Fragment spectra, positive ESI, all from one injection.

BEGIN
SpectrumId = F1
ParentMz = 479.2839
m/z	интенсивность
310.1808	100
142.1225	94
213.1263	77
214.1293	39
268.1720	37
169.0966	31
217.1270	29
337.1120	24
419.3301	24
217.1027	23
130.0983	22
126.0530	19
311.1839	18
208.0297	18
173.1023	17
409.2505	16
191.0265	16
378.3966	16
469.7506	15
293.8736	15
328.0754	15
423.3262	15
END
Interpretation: By mass alone: 173.1023 C6H13N4O2+. Eluted at 2.2 min.

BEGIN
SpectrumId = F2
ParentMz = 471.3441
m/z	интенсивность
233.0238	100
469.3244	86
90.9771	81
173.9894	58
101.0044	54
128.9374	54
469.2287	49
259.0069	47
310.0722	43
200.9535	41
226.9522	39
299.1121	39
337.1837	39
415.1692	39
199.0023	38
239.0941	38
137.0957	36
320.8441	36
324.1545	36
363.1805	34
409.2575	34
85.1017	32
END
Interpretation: By mass alone: 85.1017 C6H13+. Eluted at 10.0 min.

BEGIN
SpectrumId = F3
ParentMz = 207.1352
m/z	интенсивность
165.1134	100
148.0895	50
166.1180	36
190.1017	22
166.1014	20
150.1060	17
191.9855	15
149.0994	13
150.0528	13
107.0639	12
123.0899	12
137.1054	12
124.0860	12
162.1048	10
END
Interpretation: Ion formula C9H15N6+; adduct and structure open. This ion alone may not settle the call. Eluted at 8.6 min.

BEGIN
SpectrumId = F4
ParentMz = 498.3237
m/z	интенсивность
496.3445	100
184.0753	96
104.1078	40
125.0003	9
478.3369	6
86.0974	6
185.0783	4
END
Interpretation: By mass alone: 104.1078 C5H14NO+, 86.0974 C5H12N+. Often a marker: 104.1078 (choline); isomers are possible. Eluted at 6.2 min.

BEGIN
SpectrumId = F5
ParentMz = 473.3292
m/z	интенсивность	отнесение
361.1993	100	C21H29O5+ (loss of C8H16)
473.3241	85	precursor
249.0738	52
417.2607	41	C25H37O5+ (loss of C4H8)
305.1380	36	C17H21O5+ (loss of C12H24)
362.2047	31
471.3357	16
306.1407	14
418.2876	13
418.2622	10
250.0822	9
304.9930	9
259.0233	8
303.0947	8
242.8558	7
156.0625	7
455.4291	7
189.0299	6
413.2679	6	C26H37O4+ (loss of C3H8O)
384.7789	6
350.1924	6
432.9985	6
END
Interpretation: Likely formula C29H44O5 ([M+H]+, ion C29H45O5+). This scan alone may not settle the call. Eluted at 8.2 min.
Possible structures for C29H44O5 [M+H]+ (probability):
- 0.10 CC(C=O)=CC=COC(=O)CC(C)C1CCC2C3C(O)CC4CC(O)CCC4(C)C3CCC12C
- 0.90 not listed

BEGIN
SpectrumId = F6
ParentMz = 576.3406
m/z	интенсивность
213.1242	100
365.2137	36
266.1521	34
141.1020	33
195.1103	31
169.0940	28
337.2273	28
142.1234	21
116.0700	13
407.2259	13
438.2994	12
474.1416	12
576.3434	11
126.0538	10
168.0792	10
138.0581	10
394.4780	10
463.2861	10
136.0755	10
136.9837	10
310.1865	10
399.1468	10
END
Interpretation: By mass alone: 142.1234 C8H16NO+, 116.0700 C5H10NO2+. Eluted at 2.5 min.

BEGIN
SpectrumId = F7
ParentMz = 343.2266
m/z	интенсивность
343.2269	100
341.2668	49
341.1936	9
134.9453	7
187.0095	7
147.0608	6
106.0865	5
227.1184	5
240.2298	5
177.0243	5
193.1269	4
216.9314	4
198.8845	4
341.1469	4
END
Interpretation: Tentative composition C20H32NaO3+. This scan alone may not settle the call. Eluted at 6.5 min.

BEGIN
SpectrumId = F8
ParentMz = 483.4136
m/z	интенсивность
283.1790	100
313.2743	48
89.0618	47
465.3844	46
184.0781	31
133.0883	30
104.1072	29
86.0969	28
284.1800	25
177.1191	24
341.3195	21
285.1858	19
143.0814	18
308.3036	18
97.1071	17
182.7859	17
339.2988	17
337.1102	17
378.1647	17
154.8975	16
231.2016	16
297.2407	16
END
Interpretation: By mass alone: 104.1072 C5H14NO+, 86.0969 C5H12N+. Often a marker: 104.1072 (choline), 86.0969 (leucine or isoleucine immonium); isomers are possible. Eluted at 6.7 min.

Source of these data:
Species: Homo sapiens
Acquired on: impact
Preparation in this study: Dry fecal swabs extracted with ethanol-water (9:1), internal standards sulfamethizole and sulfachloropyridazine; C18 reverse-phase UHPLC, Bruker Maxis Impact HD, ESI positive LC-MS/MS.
Extract: ethanol-water (9:1)
Clinical group: healthy
Method: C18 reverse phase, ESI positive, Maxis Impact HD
Material: feces
Time: day 0
Project: Malawi Legume Study
